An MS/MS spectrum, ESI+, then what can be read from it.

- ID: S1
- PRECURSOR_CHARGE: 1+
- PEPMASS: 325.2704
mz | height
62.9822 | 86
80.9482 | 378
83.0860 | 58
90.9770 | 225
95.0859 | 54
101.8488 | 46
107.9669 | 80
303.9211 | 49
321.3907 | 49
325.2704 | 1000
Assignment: The ion is C18H38NaO3+. This ion alone may not settle the call. Retention time: 6.6 min.

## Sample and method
Organism: Homo sapiens
Mass spectrometer: Q Exactive
Material: blood plasma
Data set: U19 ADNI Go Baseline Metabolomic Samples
